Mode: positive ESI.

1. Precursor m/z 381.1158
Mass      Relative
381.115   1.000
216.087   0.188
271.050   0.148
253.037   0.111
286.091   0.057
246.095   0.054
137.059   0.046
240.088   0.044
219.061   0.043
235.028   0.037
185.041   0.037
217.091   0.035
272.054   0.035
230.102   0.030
Tentative composition C16H22NaO9+. Another ion of the same compound would help confirm this. Retention 2.6 min.

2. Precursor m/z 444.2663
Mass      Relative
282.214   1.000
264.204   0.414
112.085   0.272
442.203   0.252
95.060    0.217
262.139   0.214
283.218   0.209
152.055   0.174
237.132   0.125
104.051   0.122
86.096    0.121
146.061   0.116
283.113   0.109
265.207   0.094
Losses from the precursor: C6H10O5 to 282.214, C6H12O6 to 264.204. By mass alone: 86.096 C5H12N+. No confident formula. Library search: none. Retention 3.4 min.

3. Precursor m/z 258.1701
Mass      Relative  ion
116.070   1.000     C5H10NO2+
142.122   0.329     C8H16NO+
70.065    0.294     C4H8N+
134.080   0.214     C5H12NO3+
117.074   0.106
71.050    0.073     C4H7O+
240.156   0.056     C13H22NO3+
210.065   0.056
97.102    0.055     C7H13+
124.112   0.052     C8H14N+
129.103   0.051
C13H24NO4+; most likely C13H23NO4 as [M+H]+. No structure assigned. Class: Carboxylic acids and derivatives. Confidence 0.75. Retention 2.8 min.
Possible structures for C13H23NO4 [M+H]+ (probability): CCCCCC(O)CC(=O)N1CCCC1C(=O)O (in silico) 0.15; not listed 0.85

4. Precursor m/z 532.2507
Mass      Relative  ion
284.197   1.000
266.186   0.856
248.176   0.504     C14H22N3O+
142.097   0.327     C6H12N3O+
124.087   0.197     C6H10N3+
532.252   0.184     precursor
285.198   0.182
222.113   0.152     C12H16NO3+
293.186   0.145
267.191   0.139
163.038   0.123     C9H7O3+
125.070   0.094     C6H9N2O+
249.177   0.086
273.145   0.048
Tentative composition C23H38N3O11+. Confidence 0.60. Retention 2.3 min.

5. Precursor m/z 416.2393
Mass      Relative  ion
236.175   1.000     C13H22N3O+
254.186   0.985     C13H24N3O2+
112.086   0.519     C5H10N3+
95.060    0.290     C5H7N2+
237.179   0.166
218.166   0.153
255.189   0.144
113.088   0.033
C19H34N3O7+; most likely C19H33N3O7 as [M+H]+. No structure assigned. Confidence 0.81. Retention 1.7 min.

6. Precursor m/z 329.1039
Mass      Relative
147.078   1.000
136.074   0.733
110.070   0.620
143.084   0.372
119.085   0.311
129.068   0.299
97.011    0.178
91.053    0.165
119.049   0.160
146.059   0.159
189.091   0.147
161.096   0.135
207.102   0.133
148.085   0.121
No confident formula. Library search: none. Retention 3.1 min.

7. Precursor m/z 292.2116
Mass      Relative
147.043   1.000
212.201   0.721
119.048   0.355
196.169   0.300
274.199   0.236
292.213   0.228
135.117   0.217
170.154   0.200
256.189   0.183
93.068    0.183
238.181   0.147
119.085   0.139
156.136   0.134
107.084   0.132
Losses from the precursor: H2O to 274.199, 2 H2O to 256.189, 3 H2O to 238.181. By mass alone: 135.117 C10H15+, 119.085 C9H11+. No confident formula. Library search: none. Retention 1.9 min.

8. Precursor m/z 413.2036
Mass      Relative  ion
325.104   1.000     C19H17O5+
307.094   0.630
265.083   0.586
293.078   0.542
201.053   0.379     C12H9O3+
326.107   0.172
237.088   0.171
233.057   0.166     C11H9N2O4+
292.071   0.165
308.099   0.154
297.108   0.154     C18H17O4+
266.088   0.151
310.080   0.131
294.083   0.121
C23H29N2O5+; most likely C23H28N2O5 as [M+H]+. No structure assigned. Confidence 0.90. Retention 3.3 min.

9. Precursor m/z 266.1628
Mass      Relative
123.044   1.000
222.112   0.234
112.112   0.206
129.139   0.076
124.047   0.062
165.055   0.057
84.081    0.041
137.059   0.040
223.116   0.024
By mass alone: 129.139 C7H17N2+, 112.112 C7H14N+. No confident formula. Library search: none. Retention 2.0 min.

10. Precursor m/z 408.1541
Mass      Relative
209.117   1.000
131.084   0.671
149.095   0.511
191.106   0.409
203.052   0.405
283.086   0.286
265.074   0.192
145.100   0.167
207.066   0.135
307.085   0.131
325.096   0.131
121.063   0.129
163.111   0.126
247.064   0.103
Formula candidates: C22H22N3O5+ (100% of fragment height). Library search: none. Retention 2.9 min.

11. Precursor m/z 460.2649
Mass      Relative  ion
298.213   1.000
280.201   0.900     C15H26N3O2+
142.095   0.241     C6H12N3O+
299.217   0.142
124.087   0.136     C6H10N3+
281.204   0.133
163.038   0.123     C9H7O3+
143.098   0.063
125.070   0.060     C6H9N2O+
460.267   0.055     precursor
136.075   0.044     C8H10NO+
81.044    0.036
85.028    0.036
145.048   0.036
C21H38N3O8+; most likely C21H37N3O8 as [M+H]+. No structure assigned. Confidence 0.73. Retention 2.4 min.

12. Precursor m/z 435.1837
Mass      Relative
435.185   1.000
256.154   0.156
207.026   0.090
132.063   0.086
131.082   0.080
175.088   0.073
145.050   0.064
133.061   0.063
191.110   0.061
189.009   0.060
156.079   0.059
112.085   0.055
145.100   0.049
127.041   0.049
Tentative composition C17H32NaO11+. Another ion of the same compound would help confirm this. Retention 2.9 min.

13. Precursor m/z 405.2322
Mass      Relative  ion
159.111   1.000     C7H15N2O2+
209.116   0.755     C12H17O3+
149.095   0.721     C10H13O+
191.106   0.644     C12H15O2+
367.103   0.488
323.194   0.461
230.138   0.451     C11H20NO4+
227.127   0.414     C12H19O4+
131.084   0.327     C10H11+
167.105   0.322     C10H15O2+
132.100   0.272
173.128   0.268     C8H17N2O2+
163.110   0.261     C11H15O+
207.136   0.260     C13H19O2+
C17H33N4O7+; most likely C17H32N4O7 as [M+H]+. No structure assigned. Class: Polypeptides. A better scan would help confirm this. Confidence 0.90. Retention 3.2 min.
Possible structures for C17H32N4O7 [M+H]+ (probability): CC(C)CC(NC(=O)C(CO)NC(=O)C(NC(=O)C(N)CO)C(C)C)C(=O)O (in silico) 0.13; CCC(C)C(NC(=O)C(CO)NC(=O)C(NC(=O)C(N)CO)C(C)C)C(=O)O (in silico) 0.04; not listed 0.83

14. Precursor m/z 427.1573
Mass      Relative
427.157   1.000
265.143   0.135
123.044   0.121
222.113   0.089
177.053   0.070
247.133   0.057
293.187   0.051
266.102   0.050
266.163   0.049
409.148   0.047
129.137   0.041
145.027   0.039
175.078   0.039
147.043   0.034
Losses from the precursor: H2O to 409.148. By mass alone: 129.137 C7H17N2+. No confident formula. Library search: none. Retention 1.9 min.

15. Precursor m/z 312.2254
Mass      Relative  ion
294.215   1.000     C16H28N3O2+
142.095   0.636     C6H12N3O+
125.069   0.607     C6H9N2O+
124.085   0.600     C6H10N3+
81.045    0.231     C4H5N2+
312.226   0.192     precursor
276.204   0.191     C16H26N3O+
107.059   0.185     C6H7N2+
295.217   0.155
95.059    0.138     C5H7N2+
120.081   0.061     C8H10N+
110.069   0.051
126.073   0.044
277.209   0.043
C16H30N3O3+; most likely C16H29N3O3 as [M+H]+. No structure assigned. Confidence 0.81. Retention 3.4 min.
Possible structures for C16H29N3O3 [M+H]+ (probability): O=C(CCCCCCCCCO)NC(CO)Cc1cnc[nH]1 (in silico) 0.13; not listed 0.87

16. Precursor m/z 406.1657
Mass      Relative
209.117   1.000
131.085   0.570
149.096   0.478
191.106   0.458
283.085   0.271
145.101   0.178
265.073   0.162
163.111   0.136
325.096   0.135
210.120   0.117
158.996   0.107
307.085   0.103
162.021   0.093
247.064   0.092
No confident formula. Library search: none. Retention 2.9 min.

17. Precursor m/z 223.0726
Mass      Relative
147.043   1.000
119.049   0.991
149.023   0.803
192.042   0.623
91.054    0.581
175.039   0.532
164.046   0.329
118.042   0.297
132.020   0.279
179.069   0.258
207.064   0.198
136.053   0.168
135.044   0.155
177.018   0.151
Formula candidates: C10H11N2O4+ (93% of fragment height). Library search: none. Retention 2.9 min.

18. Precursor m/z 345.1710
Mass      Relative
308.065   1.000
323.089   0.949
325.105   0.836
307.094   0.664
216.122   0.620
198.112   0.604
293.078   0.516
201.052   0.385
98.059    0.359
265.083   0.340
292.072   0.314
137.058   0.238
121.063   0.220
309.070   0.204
No confident formula. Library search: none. Retention 3.3 min.

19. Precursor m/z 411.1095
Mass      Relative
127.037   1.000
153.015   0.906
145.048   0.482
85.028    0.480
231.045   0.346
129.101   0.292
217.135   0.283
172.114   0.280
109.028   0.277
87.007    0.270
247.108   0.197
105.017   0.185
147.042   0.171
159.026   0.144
Losses from the precursor: C6H12O6 to 231.045, C12H20O10 to 87.007. By mass alone: 105.017 C3H5O4+, 87.007 C3H3O3+. No confident formula. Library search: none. Retention 3.4 min.

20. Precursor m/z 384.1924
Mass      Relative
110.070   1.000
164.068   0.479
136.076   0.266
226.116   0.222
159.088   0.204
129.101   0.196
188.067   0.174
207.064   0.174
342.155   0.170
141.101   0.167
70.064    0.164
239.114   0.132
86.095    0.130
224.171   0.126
By mass alone: 86.095 C5H12N+, 70.064 C4H8N+. Formula candidates: C21H26N3O4+ (92% of fragment height). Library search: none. Retention 3.4 min.

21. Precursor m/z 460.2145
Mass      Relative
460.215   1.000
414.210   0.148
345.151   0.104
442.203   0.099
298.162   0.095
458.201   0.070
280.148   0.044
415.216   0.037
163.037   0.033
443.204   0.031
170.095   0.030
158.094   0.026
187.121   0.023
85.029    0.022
Losses from the precursor: H2O to 442.203, CH2O2 to 414.210, C6H10O5 to 298.162. Formula candidates: C25H34NO5S+ (92% of fragment height). If C25H34NO5S+: assigned ions: 442.203 C25H32NO4S+, 414.210 C24H32NO3S+, 170.095 C12H12N+, 163.037 C9H7O3+, 158.094 C11H12N+, 85.029 C4H5O2+. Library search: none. Retention 3.1 min.

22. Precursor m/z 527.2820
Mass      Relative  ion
325.104   1.000     C19H17O5+
307.094   0.236
326.109   0.230
293.079   0.169
258.169   0.138     C13H24NO4+
413.205   0.122     C23H29N2O5+
201.052   0.114
265.083   0.083
439.184   0.076     C24H27N2O6+
134.080   0.071     C5H12NO3+
308.096   0.069
98.060    0.068     C5H8NO+
297.110   0.062
264.143   0.055     C11H22NO6+
Tentative composition C28H39N4O6+. Confidence 0.57. Retention 3.3 min.
Possible structures for C28H38N4O6 [M+H]+ (probability): COc1cc(C2Oc3c(OC)cc(C=CC(=O)NCCCCN)cc3C2C(=O)NCCCCN)ccc1O (in silico) 0.19; not listed 0.81

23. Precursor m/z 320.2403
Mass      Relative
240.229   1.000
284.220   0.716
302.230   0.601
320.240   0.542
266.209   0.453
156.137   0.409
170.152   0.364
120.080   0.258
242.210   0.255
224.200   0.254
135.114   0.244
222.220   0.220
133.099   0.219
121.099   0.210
Losses from the precursor: H2O to 302.230, 2 H2O to 284.220, 3 H2O to 266.209. Formula candidates: C16H34NO5+ (87% of fragment height). Top candidate: [M+H]+ of C16H33NO5. If C16H34NO5+: fragments: 302.230 C16H32NO4+, 284.220 C16H30NO3+, 266.209 C16H28NO2+, 242.210 C14H28NO2+, 240.229 C15H30NO+, 224.200 C14H26NO+, 222.220 C15H28N+, 170.152 C10H20NO+, 156.137 C9H18NO+, 121.099 C9H13+, 120.080 C8H10N+. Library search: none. Retention 3.3 min.

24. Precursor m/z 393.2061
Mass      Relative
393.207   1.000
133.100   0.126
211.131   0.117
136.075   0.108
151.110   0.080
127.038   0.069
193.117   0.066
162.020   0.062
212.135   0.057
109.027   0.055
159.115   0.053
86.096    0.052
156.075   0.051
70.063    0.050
By mass alone: 86.096 C5H12N+, 70.063 C4H8N+. No confident formula. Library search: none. Retention 3.4 min.

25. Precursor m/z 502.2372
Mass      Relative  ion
254.184   1.000     C13H24N3O2+
236.174   0.879     C13H22N3O+
112.086   0.366     C5H10N3+
95.060    0.176     C5H7N2+
255.188   0.170
237.177   0.140
218.163   0.100     C13H20N3+
502.236   0.060     precursor
219.167   0.021
Tentative composition C22H36N3O10+. Confidence 0.50. Retention 3.2 min.

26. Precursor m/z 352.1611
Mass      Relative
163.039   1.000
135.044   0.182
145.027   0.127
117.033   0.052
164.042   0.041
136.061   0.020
No confident formula. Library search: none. Retention 2.4 min.

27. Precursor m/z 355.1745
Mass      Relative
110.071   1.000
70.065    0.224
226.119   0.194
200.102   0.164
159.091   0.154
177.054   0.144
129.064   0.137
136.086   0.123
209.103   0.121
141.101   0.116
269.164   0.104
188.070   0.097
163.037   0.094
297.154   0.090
By mass alone: 70.065 C4H8N+. Formula candidates: C19H23N4O3+ (92% of fragment height). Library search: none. Retention 3.0 min.

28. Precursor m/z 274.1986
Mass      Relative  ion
170.058   1.000
212.199   0.893     C13H26NO+
256.187   0.844     C14H26NO3+
156.136   0.733     C9H18NO+
274.199   0.567     precursor
238.178   0.342     C14H24NO2+
95.084    0.337     C7H11+
93.069    0.328     C7H9+
119.083   0.271
121.100   0.266     C9H13+
133.099   0.244     C10H13+
175.147   0.222     C13H19+
109.100   0.184     C8H13+
105.069   0.170     C8H9+
C14H28NO4+; most likely C14H27NO4 as [M+H]+. No structure assigned. A better scan would help confirm this. Confidence 0.72. Retention 3.3 min.
Possible structures for C14H27NO4 [M+H]+ (probability): CC1NC(CCCCCC(O)CC(=O)O)CCC1O (in silico) 0.12; not listed 0.88

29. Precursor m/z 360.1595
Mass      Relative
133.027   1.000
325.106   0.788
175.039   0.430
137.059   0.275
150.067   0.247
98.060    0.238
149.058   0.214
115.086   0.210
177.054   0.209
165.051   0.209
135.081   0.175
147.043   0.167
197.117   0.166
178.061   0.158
By mass alone: 115.086 C5H11N2O+. No confident formula. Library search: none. Retention 3.2 min.

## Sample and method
Source given for the study: food metagenome
MS platform: maXis
Sample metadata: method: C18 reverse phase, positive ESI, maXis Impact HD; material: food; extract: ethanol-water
Data set: GFOP - Food - Plate1-26;28
Repository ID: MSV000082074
